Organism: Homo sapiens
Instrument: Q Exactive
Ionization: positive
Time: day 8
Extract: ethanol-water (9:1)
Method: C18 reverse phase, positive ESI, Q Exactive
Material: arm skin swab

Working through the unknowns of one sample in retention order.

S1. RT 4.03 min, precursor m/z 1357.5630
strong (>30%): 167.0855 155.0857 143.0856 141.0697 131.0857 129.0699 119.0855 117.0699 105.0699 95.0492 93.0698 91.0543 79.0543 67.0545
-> Fragments with one fitting formula: 155.0857 C12H11+, 143.0856 C11H11+, 141.0697 C11H9+, 131.0857 C10H11+, 129.0699 C10H9+, 119.0855 C9H11+, 117.0699 C9H9+, 105.0699 C8H9+, 93.0698 C7H9+, 91.0543 C7H7+, 79.0543 C6H7+, 67.0545 C5H7+. Possible markers: 91.0543 (benzyl or tropylium).

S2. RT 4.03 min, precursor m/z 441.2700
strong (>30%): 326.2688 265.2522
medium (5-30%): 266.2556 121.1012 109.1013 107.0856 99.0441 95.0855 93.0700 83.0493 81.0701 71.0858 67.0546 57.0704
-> Fragments with one fitting formula: 109.1013 C8H13+, 107.0856 C8H11+, 95.0855 C7H11+, 93.0700 C7H9+, 81.0701 C6H9+, 71.0858 C5H11+, 67.0546 C5H7+, 57.0704 C4H9+. Formula candidates: C21H37N4O6+ (90% of fragment height).

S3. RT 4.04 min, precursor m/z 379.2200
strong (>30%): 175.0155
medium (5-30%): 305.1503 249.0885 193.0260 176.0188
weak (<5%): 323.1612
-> Not annotated.

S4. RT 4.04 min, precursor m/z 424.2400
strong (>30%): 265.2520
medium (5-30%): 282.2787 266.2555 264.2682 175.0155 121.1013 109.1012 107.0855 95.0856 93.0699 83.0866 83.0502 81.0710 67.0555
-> Fragments with one fitting formula: 109.1012 C8H13+, 107.0855 C8H11+, 95.0856 C7H11+, 93.0699 C7H9+, 83.0866 C6H11+, 83.0502 C5H7O+, 81.0710 C6H9+.

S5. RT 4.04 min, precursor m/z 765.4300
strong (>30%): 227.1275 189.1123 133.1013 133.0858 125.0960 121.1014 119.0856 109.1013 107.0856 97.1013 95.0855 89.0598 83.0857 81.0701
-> Fragments with one fitting formula: 133.1013 C10H13+, 119.0856 C9H11+, 109.1013 C8H13+, 107.0856 C8H11+, 97.1013 C7H13+, 95.0855 C7H11+, 89.0598 C4H9O2+, 83.0857 C6H11+, 81.0701 C6H9+. Possible markers: 89.0598 (polyethylene glycol unit).

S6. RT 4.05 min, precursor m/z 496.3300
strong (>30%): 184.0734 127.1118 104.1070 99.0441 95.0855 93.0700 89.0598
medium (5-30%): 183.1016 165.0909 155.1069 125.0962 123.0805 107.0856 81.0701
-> Fragments with one fitting formula: 107.0856 C8H11+, 104.1070 C5H14NO+, 95.0855 C7H11+, 93.0700 C7H9+, 89.0598 C4H9O2+, 81.0701 C6H9+. Possible markers: 104.1070 (choline), 89.0598 (polyethylene glycol unit). Formula candidates: C24H50NO7S+ (100% of fragment height).

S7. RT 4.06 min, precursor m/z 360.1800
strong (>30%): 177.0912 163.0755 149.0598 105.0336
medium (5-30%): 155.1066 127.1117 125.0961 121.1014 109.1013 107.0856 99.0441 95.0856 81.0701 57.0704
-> Ion C20H26NO5+, likely [M+NH4]+ of C20H22O5; structure open.
Candidates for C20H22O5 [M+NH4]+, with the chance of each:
Di(propylene glycol) dibenzoate, CC(COCC(C)OC(=O)c1ccccc1)OC(=O)c1ccccc1: 0.05
O=C(CCc1ccccc1)OCCOCCOC(=O)c1ccccc1 (in silico): 0.05
not listed: 0.90
Peaks:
57.0704 C4H9+
81.0701 C6H9+
95.0856 C7H11+
99.0441 C5H7O2+
105.0336 C7H5O+
107.0856 C8H11+
109.1013 C8H13+
127.1117 C8H15O+
149.0598 C9H9O2+
155.1066 C9H15O2+
163.0755 C10H11O2+
177.0912 C11H13O2+

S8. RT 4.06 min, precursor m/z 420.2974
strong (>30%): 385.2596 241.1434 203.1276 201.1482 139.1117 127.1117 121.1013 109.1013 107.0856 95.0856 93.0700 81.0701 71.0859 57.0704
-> Best ion formula, uncertain: C21H42NO7+.
Peaks:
57.0704 C4H9+
71.0859 C5H11+
81.0701 C6H9+
93.0700 C7H9+
95.0856 C7H11+
107.0856 C8H11+
109.1013 C8H13+
127.1117 C8H15O+
139.1117 C9H15O+
201.1482 C11H21O3+
203.1276 C10H19O4+
385.2596 C21H37O6+

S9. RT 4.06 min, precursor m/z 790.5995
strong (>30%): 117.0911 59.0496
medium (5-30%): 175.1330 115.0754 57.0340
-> Fragments with one fitting formula: 59.0496 C3H7O+, 57.0340 C3H5O+.

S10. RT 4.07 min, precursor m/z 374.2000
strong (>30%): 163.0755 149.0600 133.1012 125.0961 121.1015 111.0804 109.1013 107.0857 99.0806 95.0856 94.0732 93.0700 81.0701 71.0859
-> Fragments with one fitting formula: 133.1012 C10H13+, 109.1013 C8H13+, 107.0857 C8H11+, 95.0856 C7H11+, 93.0700 C7H9+, 81.0701 C6H9+, 71.0859 C5H11+. Formula candidates: C18H32NO5S+ (95% of fragment height).

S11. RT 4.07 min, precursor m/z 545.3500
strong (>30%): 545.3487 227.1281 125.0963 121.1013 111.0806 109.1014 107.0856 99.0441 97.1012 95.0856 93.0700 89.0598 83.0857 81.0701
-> Fragments with one fitting formula: 109.1014 C8H13+, 107.0856 C8H11+, 97.1012 C7H13+, 95.0856 C7H11+, 93.0700 C7H9+, 89.0598 C4H9O2+, 83.0857 C6H11+, 81.0701 C6H9+. Possible markers: 89.0598 (polyethylene glycol unit). Formula candidates: C29H53O7S+ (100% of fragment height); C32H49O7+ (100% of fragment height). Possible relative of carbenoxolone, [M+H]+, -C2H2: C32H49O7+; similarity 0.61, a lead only.

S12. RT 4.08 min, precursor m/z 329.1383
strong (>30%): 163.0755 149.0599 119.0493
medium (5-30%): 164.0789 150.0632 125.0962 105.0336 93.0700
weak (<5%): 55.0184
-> [M+H]+ of C19H20O5; best candidate, uncertain: 2-(2-benzoyloxyethoxy)ethyl 4-methylbenzoate, Cc1ccc(C(=O)OCCOCCOC(=O)c2ccccc2)cc1. Likely class: Benzene and substituted derivatives.
Candidates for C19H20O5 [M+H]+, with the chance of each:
2-(2-benzoyloxyethoxy)ethyl 4-methylbenzoate, Cc1ccc(C(=O)OCCOCCOC(=O)c2ccccc2)cc1: 0.59
not listed: 0.41
Peaks:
55.0184 C3H3O+
93.0700 C7H9+
105.0336 C7H5O+
119.0493 C8H7O+
149.0599 C9H9O2+
163.0755 C10H11O2+

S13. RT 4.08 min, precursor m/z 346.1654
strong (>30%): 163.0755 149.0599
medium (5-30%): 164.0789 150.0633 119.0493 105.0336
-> Tentatively 2-(2-benzoyloxyethoxy)ethyl 4-methylbenzoate, Cc1ccc(C(=O)OCCOCCOC(=O)c2ccccc2)cc1 or a related isomer (C19H20O5, [M+NH4]+). Likely class: Benzene and substituted derivatives.
Candidates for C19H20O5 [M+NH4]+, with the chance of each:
2-(2-benzoyloxyethoxy)ethyl 4-methylbenzoate, Cc1ccc(C(=O)OCCOCCOC(=O)c2ccccc2)cc1: 0.39
Cc1cccc(C(=O)OCCOCCOC(=O)c2ccccc2)c1 (in silico): 0.04
not listed: 0.57
Peaks:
105.0336 C7H5O+
119.0493 C8H7O+
149.0599 C9H9O2+
163.0755 C10H11O2+

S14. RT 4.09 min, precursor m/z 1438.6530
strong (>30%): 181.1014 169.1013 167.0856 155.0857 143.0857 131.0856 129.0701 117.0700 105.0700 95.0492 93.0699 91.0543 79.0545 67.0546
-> Fragments with one fitting formula: 169.1013 C13H13+, 155.0857 C12H11+, 143.0857 C11H11+, 131.0856 C10H11+, 129.0701 C10H9+, 117.0700 C9H9+, 105.0700 C8H9+, 93.0699 C7H9+, 91.0543 C7H7+, 79.0545 C6H7+, 67.0546 C5H7+. Possible markers: 91.0543 (benzyl or tropylium).

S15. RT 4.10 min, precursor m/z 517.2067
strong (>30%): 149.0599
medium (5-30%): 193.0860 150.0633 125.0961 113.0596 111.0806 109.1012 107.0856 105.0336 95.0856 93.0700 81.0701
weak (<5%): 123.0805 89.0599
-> Best ion formula, uncertain: C27H33O10+.
Candidates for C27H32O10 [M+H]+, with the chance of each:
O=C(CCCC(=O)OCCOCCOC(=O)c1ccccc1)OCCOCCOC(=O)c1ccccc1 (in silico): 0.11
not listed: 0.89
Peaks:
81.0701 C6H9+
89.0599 C4H9O2+
93.0700 C7H9+
95.0856 C7H11+
105.0336 C7H5O+
107.0856 C8H11+
109.1012 C8H13+
111.0806 C7H11O+
113.0596 C6H9O2+
149.0599 C9H9O2+
193.0860 C11H13O3+

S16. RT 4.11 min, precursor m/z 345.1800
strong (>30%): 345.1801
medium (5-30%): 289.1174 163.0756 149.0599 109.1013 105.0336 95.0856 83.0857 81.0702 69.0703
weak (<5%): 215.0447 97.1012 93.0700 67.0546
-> [M+Na]+ of C15H31O5P; best candidate, uncertain: butyl 3-dibutoxyphosphorylpropanoate, CCCCOC(=O)CCP(=O)(OCCCC)OCCCC. Likely class: Organic phosphonic acids and derivatives. This ion alone may not settle the call.
Peaks:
67.0546 C5H7+
69.0703 C5H9+
81.0702 C6H9+
83.0857 C6H11+
93.0700 C7H9+
95.0856 C7H11+
97.1012 C7H13+
105.0336 C7H5O+
109.1013 C8H13+
149.0599 C9H9O2+
163.0756 C10H11O2+
215.0447 C7H13NaO4P+
289.1174 C11H23NaO5P+
345.1801 C15H31NaO5P+ (precursor)

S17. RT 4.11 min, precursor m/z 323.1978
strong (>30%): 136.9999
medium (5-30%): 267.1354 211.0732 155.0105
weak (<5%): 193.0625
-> [M+H]+ of C15H31O5P, probably butyl 3-dibutoxyphosphorylpropanoate, CCCCOC(=O)CCP(=O)(OCCCC)OCCCC. Likely class: Organic phosphonic acids and derivatives.
Candidates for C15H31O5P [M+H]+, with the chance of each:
butyl 3-dibutoxyphosphorylpropanoate, CCCCOC(=O)CCP(=O)(OCCCC)OCCCC: 0.73
not listed: 0.27
Peaks:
136.9999 C3H6O4P+
155.0105 C3H8O5P+
193.0625 C7H14O4P+
211.0732 C7H16O5P+
267.1354 C11H24O5P+

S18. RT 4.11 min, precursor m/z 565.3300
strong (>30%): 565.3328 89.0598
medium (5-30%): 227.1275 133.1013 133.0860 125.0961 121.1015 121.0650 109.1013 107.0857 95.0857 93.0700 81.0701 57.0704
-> Best ion formula, uncertain: C29H50NaO9+. This ion alone may not settle the call.
Peaks:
57.0704 C4H9+
81.0701 C6H9+
89.0598 C4H9O2+
93.0700 C7H9+
95.0857 C7H11+
107.0857 C8H11+
109.1013 C8H13+
121.0650 C8H9O+
133.0860 C6H13O3+
133.1013 C10H13+
227.1275 C12H19O4+
565.3328 C29H50NaO9+ (precursor)

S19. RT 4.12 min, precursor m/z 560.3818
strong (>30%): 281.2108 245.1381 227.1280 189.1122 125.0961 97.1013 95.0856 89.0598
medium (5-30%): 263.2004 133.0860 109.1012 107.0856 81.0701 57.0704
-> Best ion formula, uncertain: C29H54NO9+. This scan alone may not settle the call.
Peaks:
57.0704 C4H9+
81.0701 C6H9+
89.0598 C4H9O2+
95.0856 C7H11+
97.1013 C7H13+
107.0856 C8H11+
109.1012 C8H13+
133.0860 C6H13O3+
189.1122 C9H17O4+
227.1280 C12H19O4+
245.1381 C12H21O5+
263.2004 C17H27O2+
281.2108 C17H29O3+

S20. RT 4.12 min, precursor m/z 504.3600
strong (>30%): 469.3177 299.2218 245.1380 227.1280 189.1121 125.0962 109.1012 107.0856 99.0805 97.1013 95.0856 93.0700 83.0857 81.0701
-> Fragments with one fitting formula: 109.1012 C8H13+, 107.0856 C8H11+, 97.1013 C7H13+, 95.0856 C7H11+, 93.0700 C7H9+, 83.0857 C6H11+, 81.0701 C6H9+.

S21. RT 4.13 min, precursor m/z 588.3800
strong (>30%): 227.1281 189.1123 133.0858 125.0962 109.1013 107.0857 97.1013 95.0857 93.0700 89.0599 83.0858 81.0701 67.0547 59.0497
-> Fragments with one fitting formula: 109.1013 C8H13+, 107.0857 C8H11+, 97.1013 C7H13+, 95.0857 C7H11+, 93.0700 C7H9+, 89.0599 C4H9O2+, 83.0858 C6H11+, 81.0701 C6H9+, 67.0547 C5H7+, 59.0497 C3H7O+. Possible markers: 89.0599 (polyethylene glycol unit).

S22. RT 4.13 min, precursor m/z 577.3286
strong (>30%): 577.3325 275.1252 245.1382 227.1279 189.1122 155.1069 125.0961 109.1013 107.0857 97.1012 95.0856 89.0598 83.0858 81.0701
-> Fragments with one fitting formula: 109.1013 C8H13+, 107.0857 C8H11+, 97.1012 C7H13+, 95.0856 C7H11+, 89.0598 C4H9O2+, 83.0858 C6H11+, 81.0701 C6H9+. Possible markers: 89.0598 (polyethylene glycol unit). Formula candidates: C32H50O7P+ (100% of fragment height).

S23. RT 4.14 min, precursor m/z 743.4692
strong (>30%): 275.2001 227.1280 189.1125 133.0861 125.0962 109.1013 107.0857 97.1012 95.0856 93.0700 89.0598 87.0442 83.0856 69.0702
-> Fragments with one fitting formula: 109.1013 C8H13+, 107.0857 C8H11+, 97.1012 C7H13+, 95.0856 C7H11+, 93.0700 C7H9+, 89.0598 C4H9O2+, 87.0442 C4H7O2+, 83.0856 C6H11+, 69.0702 C5H9+. Possible markers: 89.0598 (polyethylene glycol unit).

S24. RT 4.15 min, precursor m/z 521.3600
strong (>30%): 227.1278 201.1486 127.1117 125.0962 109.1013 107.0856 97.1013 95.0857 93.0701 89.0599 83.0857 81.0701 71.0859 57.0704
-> Fragments with one fitting formula: 109.1013 C8H13+, 107.0856 C8H11+, 97.1013 C7H13+, 95.0857 C7H11+, 93.0701 C7H9+, 89.0599 C4H9O2+, 83.0857 C6H11+, 81.0701 C6H9+, 71.0859 C5H11+, 57.0704 C4H9+. Possible markers: 89.0599 (polyethylene glycol unit). Formula candidates: C26H53N2O6S+ (100% of fragment height).

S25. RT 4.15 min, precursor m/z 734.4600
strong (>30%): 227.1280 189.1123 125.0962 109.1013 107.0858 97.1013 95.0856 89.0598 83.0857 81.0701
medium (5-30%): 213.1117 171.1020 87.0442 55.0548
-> Fragments with one fitting formula: 109.1013 C8H13+, 107.0858 C8H11+, 97.1013 C7H13+, 95.0856 C7H11+, 89.0598 C4H9O2+, 87.0442 C4H7O2+, 83.0857 C6H11+, 81.0701 C6H9+, 55.0548 C4H7+. Possible markers: 89.0598 (polyethylene glycol unit). Formula candidates: C37H69NO11P+ (100% of fragment height).

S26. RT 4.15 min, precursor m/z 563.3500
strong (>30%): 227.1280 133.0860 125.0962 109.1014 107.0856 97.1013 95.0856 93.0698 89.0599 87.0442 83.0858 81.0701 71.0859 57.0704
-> Fragments with one fitting formula: 109.1014 C8H13+, 107.0856 C8H11+, 97.1013 C7H13+, 95.0856 C7H11+, 93.0698 C7H9+, 89.0599 C4H9O2+, 87.0442 C4H7O2+, 83.0858 C6H11+, 81.0701 C6H9+, 71.0859 C5H11+, 57.0704 C4H9+. Possible markers: 89.0599 (polyethylene glycol unit).

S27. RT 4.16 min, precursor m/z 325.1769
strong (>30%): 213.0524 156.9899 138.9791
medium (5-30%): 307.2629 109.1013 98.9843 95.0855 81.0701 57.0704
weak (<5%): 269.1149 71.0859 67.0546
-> Ion C14H30O6P+, likely [M+H]+ of C14H29O6P; structure open. Likely class: Organic phosphonic acids and derivatives.
Peaks:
57.0704 C4H9+
67.0546 C5H7+
71.0859 C5H11+
81.0701 C6H9+
95.0855 C7H11+
98.9843 H4O4P+
109.1013 C8H13+
138.9791 C2H4O5P+
156.9899 C2H6O6P+
213.0524 C6H14O6P+
269.1149 C10H22O6P+

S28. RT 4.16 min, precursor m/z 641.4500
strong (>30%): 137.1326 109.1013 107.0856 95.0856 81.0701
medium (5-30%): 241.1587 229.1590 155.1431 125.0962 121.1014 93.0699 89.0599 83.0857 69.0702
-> Fragments with one fitting formula: 137.1326 C10H17+, 109.1013 C8H13+, 107.0856 C8H11+, 95.0856 C7H11+, 93.0699 C7H9+, 89.0599 C4H9O2+, 83.0857 C6H11+, 81.0701 C6H9+, 69.0702 C5H9+. Possible markers: 89.0599 (polyethylene glycol unit). Formula candidates: C32H65O12+ (96% of fragment height).

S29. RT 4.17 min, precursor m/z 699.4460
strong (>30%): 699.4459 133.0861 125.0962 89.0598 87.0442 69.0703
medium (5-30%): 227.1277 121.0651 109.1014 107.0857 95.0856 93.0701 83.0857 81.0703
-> Fragments with one fitting formula: 109.1014 C8H13+, 107.0857 C8H11+, 95.0856 C7H11+, 93.0701 C7H9+, 89.0598 C4H9O2+, 87.0442 C4H7O2+, 83.0857 C6H11+, 81.0703 C6H9+, 69.0703 C5H9+. Possible markers: 89.0598 (polyethylene glycol unit). Formula candidates: C41H63O9+ (100% of fragment height).
